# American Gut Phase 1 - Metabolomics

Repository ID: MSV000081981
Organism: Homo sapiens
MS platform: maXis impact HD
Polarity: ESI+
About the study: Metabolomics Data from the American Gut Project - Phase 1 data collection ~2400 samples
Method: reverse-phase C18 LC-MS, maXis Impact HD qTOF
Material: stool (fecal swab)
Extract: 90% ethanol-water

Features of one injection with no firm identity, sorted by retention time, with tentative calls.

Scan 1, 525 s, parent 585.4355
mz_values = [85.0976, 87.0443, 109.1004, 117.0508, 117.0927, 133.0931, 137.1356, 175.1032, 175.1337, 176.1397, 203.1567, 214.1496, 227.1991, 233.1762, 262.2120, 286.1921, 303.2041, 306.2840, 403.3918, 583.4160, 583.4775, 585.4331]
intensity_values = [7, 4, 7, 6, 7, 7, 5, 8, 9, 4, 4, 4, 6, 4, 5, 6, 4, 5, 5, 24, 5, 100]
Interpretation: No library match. No formula scored well. By mass alone: 109.1004 C8H13+, 87.0443 C4H7O2+.

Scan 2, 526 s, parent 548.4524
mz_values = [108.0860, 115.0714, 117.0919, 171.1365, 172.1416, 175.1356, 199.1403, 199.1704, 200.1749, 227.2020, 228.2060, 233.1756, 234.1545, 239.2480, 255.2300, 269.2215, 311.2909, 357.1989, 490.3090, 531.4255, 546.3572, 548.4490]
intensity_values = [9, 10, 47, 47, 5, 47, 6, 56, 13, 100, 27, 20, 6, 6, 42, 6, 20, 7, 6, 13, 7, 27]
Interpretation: The ion is C30H62NO7+. This scan alone may not settle the call.

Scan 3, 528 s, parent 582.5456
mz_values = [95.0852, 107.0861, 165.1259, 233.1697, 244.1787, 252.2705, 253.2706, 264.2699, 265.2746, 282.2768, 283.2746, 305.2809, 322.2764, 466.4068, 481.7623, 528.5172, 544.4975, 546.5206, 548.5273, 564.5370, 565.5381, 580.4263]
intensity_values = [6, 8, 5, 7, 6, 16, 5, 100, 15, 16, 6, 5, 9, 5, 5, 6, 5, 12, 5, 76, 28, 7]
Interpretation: The ion is C36H72NO4+. This scan alone may not settle the call.

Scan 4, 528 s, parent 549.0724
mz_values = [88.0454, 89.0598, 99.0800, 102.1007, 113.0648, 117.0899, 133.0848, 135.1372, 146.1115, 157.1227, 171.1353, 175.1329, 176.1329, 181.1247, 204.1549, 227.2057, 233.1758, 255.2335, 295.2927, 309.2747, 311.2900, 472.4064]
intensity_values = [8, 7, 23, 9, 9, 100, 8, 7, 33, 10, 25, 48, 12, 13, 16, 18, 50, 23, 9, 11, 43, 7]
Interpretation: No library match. No formula scored well. By mass alone: 99.0800 C6H11O+, 89.0598 C4H9O2+.

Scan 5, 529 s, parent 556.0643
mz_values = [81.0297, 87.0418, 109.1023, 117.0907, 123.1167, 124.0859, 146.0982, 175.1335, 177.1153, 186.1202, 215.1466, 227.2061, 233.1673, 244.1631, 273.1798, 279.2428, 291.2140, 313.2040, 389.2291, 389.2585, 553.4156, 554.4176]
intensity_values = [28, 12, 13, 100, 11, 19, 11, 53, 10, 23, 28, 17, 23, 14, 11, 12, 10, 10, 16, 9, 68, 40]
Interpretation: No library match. No formula scored well. By mass alone: 123.1167 C9H15+, 117.0907 C6H13O2+.

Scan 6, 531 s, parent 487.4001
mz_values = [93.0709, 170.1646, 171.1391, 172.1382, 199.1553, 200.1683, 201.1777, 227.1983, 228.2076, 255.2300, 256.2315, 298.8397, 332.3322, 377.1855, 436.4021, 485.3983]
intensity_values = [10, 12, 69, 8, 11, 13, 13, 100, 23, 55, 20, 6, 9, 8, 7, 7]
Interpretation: Tentative composition C28H55O6+. This scan alone may not settle the call.

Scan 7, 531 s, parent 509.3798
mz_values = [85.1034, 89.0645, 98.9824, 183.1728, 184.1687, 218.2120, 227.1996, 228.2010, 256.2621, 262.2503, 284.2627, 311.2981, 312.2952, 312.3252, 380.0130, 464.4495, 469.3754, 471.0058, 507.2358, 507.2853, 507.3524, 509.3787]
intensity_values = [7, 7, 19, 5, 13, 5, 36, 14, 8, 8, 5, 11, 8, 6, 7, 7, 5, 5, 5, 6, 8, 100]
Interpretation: Tentative composition C28H54NaO6+. This ion alone may not settle the call.

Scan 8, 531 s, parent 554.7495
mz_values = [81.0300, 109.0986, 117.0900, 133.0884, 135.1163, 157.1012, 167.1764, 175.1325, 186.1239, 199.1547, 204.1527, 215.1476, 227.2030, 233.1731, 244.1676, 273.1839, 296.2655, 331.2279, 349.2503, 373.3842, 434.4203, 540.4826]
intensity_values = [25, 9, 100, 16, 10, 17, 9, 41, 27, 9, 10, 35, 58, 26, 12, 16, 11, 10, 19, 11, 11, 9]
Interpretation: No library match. No formula scored well. By mass alone: 157.1012 C12H13+, 135.1163 C10H15+.

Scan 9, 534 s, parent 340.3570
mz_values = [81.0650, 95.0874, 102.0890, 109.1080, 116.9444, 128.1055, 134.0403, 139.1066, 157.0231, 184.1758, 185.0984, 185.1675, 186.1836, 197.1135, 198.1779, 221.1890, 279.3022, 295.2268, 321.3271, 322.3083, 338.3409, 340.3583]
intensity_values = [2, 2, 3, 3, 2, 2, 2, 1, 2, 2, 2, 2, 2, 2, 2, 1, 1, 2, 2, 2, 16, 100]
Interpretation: Tentative composition C22H46NO+. This scan alone may not settle the call.

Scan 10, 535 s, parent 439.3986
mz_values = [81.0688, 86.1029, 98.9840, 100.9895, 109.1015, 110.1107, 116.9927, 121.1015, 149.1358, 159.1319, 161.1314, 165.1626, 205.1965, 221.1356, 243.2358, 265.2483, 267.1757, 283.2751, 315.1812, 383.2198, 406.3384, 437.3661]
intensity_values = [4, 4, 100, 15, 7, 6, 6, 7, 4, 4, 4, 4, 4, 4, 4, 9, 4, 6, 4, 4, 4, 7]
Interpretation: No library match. No formula scored well. By mass alone: 121.1015 C9H13+, 109.1015 C8H13+.

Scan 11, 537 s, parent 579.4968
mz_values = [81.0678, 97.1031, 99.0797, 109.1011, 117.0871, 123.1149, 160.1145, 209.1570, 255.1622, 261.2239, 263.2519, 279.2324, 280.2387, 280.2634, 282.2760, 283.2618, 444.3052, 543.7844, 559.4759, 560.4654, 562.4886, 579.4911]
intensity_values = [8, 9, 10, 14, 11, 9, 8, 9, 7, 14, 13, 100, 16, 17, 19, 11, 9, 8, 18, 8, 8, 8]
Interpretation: Tentative composition C36H67O5+. This scan alone may not settle the call.

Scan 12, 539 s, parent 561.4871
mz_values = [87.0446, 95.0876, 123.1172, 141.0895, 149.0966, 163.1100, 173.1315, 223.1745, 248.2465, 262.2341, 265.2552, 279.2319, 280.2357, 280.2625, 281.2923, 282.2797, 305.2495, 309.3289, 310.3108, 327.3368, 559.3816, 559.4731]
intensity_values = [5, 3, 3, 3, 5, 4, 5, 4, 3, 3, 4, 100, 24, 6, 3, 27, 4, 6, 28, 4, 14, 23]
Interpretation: Tentative composition C36H65O4+. This scan alone may not settle the call.

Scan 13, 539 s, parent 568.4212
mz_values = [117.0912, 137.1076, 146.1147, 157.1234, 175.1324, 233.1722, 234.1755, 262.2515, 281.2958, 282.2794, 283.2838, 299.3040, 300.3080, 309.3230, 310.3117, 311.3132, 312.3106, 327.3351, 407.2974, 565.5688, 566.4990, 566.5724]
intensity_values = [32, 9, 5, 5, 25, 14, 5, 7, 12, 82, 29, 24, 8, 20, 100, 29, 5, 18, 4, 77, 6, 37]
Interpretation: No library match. No formula scored well. By mass alone: 137.1076 C8H13N2+, 117.0912 C6H13O2+.

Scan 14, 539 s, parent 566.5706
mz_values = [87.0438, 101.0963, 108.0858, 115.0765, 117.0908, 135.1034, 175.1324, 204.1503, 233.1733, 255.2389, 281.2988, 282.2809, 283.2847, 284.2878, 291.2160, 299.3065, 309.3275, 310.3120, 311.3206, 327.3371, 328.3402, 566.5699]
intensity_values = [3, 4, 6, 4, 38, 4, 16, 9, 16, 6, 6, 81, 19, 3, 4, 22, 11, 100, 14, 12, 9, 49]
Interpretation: The ion is C36H73N2O2+. What was isolated is the M+1 isotope of that ion.

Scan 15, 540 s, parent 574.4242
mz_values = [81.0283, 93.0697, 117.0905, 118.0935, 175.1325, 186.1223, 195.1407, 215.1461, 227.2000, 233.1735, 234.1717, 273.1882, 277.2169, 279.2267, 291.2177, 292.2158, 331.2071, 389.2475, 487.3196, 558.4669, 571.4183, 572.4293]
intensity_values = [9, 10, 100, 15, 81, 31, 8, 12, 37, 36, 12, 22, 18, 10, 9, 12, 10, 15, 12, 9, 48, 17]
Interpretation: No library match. No formula scored well. By mass alone: 117.0905 C6H13O2+, 93.0697 C7H9+.

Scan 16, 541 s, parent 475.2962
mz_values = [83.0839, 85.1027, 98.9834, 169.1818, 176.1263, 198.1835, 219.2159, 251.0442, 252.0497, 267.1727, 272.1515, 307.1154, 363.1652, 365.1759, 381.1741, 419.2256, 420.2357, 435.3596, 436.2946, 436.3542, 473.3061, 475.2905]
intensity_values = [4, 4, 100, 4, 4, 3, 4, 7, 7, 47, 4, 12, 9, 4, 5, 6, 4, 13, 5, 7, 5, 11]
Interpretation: Tentative composition C28H44O4P+. This scan alone may not settle the call. (p = 0.73).
Annotated peaks: m/z 98.9834 H4O4P+; m/z 475.2905 C28H44O4P+ (precursor)

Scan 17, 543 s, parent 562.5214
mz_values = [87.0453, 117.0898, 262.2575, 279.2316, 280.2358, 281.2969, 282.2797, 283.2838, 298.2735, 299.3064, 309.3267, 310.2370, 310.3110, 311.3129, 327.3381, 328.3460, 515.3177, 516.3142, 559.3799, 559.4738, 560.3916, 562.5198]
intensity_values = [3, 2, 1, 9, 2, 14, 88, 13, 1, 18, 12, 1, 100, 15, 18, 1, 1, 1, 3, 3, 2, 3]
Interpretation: The ion is C36H68NO3+. This scan alone may not settle the call.

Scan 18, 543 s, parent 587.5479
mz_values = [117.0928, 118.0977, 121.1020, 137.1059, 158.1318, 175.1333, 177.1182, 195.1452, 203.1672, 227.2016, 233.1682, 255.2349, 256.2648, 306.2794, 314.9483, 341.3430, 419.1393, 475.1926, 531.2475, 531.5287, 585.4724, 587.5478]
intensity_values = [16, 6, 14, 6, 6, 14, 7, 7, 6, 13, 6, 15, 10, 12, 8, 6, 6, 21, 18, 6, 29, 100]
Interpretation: Tentative composition C36H72N2NaO2+. This ion alone may not settle the call.

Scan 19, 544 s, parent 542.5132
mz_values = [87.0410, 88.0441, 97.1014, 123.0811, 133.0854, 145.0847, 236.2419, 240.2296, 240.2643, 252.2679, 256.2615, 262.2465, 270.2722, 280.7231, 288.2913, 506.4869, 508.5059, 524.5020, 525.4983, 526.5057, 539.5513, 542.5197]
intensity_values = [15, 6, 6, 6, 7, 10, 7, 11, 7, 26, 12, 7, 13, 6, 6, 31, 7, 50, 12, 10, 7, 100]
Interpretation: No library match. No formula scored well. Neutral losses: H2O to 524.5020. By mass alone: 133.0854 C6H13O3+, 97.1014 C7H13+.

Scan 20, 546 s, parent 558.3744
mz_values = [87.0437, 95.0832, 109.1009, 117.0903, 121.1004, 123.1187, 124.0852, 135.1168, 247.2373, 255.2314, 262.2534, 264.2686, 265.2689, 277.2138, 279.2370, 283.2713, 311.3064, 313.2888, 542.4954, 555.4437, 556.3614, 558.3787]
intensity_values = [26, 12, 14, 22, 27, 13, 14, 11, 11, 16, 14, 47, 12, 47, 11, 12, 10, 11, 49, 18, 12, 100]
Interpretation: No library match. No formula scored well. By mass alone: 135.1168 C10H15+, 121.1004 C9H13+, 109.1009 C8H13+, 87.0437 C4H7O2+.

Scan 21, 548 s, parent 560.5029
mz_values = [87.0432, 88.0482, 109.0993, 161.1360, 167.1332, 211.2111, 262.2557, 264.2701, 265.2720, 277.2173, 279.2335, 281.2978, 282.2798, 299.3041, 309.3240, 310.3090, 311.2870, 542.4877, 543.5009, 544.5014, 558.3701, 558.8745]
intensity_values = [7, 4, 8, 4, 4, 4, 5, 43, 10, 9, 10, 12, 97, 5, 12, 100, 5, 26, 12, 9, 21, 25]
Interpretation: Tentative composition C36H66NO3+. This scan alone may not settle the call.

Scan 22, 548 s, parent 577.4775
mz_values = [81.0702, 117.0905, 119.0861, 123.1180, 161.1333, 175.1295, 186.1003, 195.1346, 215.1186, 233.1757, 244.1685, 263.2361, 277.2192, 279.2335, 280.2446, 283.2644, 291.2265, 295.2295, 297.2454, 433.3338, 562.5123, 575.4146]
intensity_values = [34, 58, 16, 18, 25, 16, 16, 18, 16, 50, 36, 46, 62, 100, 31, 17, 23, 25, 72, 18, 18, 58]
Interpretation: Tentative composition C34H66NaO5+. This scan alone may not settle the call.
